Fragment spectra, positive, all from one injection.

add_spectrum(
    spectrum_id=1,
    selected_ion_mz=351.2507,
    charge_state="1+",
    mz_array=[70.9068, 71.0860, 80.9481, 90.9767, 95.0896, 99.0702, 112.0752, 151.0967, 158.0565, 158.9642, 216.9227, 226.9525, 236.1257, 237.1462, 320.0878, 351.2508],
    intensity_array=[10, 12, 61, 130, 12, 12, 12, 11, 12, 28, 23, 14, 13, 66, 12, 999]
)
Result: Best ion formula, uncertain: C19H36NaO4+. This scan alone may not settle the call. Retention time: 350 s.

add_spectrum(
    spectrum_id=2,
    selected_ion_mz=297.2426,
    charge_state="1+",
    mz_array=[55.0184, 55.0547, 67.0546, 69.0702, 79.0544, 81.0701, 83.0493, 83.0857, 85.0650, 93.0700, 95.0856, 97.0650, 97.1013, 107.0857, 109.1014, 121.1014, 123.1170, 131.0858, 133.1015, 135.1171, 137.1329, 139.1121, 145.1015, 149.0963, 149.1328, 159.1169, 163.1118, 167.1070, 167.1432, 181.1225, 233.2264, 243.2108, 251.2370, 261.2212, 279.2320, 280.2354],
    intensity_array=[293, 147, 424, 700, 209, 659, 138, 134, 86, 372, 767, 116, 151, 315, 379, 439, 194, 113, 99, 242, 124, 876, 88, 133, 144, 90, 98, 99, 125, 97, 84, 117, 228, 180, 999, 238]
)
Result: Tentatively the lipid FA 18:2;O (C18H32O3, [M+H]+). Retention time: 350 s.
Peak formulas, by exact mass: 279.2320: C18H31O2+ (loss of H2O); 261.2212: C18H29O+ (loss of 2 H2O); 251.2370: C17H31O+ (loss of CH2O2); 243.2108: C18H27+ (loss of 3 H2O); 233.2264: C17H29+ (loss of CH2O2 + H2O); 181.1225: C11H17O2+; 167.1432: C11H19O+; 167.1070: C10H15O2+; 163.1118: C11H15O+; 159.1169: C12H15+; 149.1328: C11H17+; 149.0963: C10H13O+; 145.1015: C11H13+; 139.1121: C9H15O+; 137.1329: C10H17+; 135.1171: C10H15+; 133.1015: C10H13+; 131.0858: C10H11+; 123.1170: C9H15+; 121.1014: C9H13+; 109.1014: C8H13+; 107.0857: C8H11+; 97.1013: C7H13+; 97.0650: C6H9O+; 95.0856: C7H11+; 93.0700: C7H9+; 85.0650: C5H9O+; 83.0857: C6H11+; 83.0493: C5H7O+; 81.0701: C6H9+; 79.0544: C6H7+; 69.0702: C5H9+; 67.0546: C5H7+; 55.0547: C4H7+; 55.0184: C3H3O+

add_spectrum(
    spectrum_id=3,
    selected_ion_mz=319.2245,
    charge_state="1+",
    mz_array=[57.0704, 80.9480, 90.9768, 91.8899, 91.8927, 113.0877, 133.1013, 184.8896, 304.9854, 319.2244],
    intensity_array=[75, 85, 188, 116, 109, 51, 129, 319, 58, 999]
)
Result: Ion formula C18H32NaO3+; adduct and structure open. This ion alone may not settle the call. Retention time: 351 s.

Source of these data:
Organism: Homo sapiens
Mass spectrometer: Q Exactive
Preparation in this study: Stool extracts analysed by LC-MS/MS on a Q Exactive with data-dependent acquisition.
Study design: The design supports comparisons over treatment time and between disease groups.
Time: week 6
Material: feces
Clinical group: Crohn's disease
Data set: Untargeted Metabolomics Samples UCSD
Accession: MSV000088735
